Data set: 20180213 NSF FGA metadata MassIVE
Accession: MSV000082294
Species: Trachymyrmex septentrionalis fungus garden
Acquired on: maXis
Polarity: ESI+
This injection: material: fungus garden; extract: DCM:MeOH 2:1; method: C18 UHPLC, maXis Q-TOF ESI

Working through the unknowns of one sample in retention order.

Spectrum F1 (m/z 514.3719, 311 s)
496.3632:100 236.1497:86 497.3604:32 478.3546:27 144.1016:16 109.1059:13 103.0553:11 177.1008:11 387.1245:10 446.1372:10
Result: Best ion formula, uncertain: C28H52NO7+. Estimated probability 0.76.
Assigned peaks: 496.3632 = C28H50NO6+ (H2O lost) | 478.3546 = C28H48NO5+ (2 H2O lost) | 236.1497 = C10H22NO5+ | 144.1016 = C7H14NO2+ | 103.0553 = C8H7+

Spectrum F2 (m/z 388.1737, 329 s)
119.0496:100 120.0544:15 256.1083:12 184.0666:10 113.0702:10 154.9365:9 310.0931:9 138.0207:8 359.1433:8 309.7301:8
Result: Best ion formula, uncertain: C21H26NO6+. A better scan would help confirm this. Estimated probability 0.82.
Assigned peaks: 119.0496 = C8H7O+

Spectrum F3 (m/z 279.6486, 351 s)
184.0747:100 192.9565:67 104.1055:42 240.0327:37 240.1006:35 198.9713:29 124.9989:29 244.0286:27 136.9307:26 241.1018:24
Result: No confident match or formula.

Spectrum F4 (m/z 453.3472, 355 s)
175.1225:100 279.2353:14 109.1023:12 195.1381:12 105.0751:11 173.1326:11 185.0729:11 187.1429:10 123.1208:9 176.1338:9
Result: Small ions: 173.1326 C13H17+, 109.1023 C8H13+.

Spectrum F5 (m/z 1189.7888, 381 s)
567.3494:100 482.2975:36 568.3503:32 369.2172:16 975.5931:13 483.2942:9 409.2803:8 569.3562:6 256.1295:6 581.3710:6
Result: Best ion formula, uncertain: C59H105N12O13+. Some main peaks are unassigned, so the spectrum may be mixed.

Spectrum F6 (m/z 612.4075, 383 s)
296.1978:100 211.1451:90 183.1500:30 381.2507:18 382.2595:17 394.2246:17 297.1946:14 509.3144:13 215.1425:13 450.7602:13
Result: Best ion formula, uncertain: C29H54N7O7+. A better scan would help confirm this. Estimated probability 0.88.
Assigned peaks: 394.2246 = C21H32NO6+ | 382.2595 = C21H36NO5+ | 381.2507 = C19H33N4O4+ | 297.1946 = C19H25N2O+ | 215.1425 = C15H19O+ | 211.1451 = C11H19N2O2+ | 183.1500 = C10H19N2O+

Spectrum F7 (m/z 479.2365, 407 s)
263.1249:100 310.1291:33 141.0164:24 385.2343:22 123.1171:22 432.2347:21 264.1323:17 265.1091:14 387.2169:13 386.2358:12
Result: Best ion formula, uncertain: C22H36N2NaO8+. Estimated probability 0.77.
Assigned peaks: 385.2343 = C19H33N2O6+ (C3H3NaO2 lost) | 310.1291 = C15H20NO6+ | 141.0164 = C4H6NaO4+ | 123.1171 = C9H15+

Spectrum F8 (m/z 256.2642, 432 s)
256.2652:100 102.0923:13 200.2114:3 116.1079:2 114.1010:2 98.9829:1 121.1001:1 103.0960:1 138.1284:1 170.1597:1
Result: Best ion formula, uncertain: C16H34NO+. Estimated probability 0.55.
Assigned peaks: 256.2652 = C16H34NO+ (precursor) | 138.1284 = C9H16N+ | 121.1001 = C9H13+ | 116.1079 = C6H14NO+ | 102.0923 = C5H12NO+

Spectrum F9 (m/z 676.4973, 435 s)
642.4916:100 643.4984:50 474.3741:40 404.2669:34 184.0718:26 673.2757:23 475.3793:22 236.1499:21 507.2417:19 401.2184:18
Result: No annotation.

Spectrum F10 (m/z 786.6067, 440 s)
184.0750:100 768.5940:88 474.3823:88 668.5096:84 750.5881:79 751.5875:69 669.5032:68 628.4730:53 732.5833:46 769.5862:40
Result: Neutral losses: H2O to 768.5940, 2 H2O to 750.5881.

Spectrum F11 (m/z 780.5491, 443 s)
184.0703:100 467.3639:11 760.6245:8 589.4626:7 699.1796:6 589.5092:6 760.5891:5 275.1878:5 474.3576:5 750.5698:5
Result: Best ion formula, uncertain: C44H79NO8P+.

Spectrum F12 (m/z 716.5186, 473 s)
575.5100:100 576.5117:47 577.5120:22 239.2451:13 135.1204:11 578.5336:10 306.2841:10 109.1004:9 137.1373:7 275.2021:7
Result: Ion formula C39H75NO8P+; adduct and structure open.

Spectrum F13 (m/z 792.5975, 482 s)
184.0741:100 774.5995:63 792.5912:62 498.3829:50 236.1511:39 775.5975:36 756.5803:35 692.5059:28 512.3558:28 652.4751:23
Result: Neutral losses: 2 H2O to 756.5803.

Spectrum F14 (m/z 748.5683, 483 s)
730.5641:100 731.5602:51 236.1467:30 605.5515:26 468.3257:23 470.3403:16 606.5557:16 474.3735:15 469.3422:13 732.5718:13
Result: No annotation.

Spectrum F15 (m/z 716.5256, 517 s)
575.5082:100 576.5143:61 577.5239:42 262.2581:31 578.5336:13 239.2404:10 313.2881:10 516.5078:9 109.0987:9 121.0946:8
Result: Ion formula C39H75NO8P+; adduct and structure open.
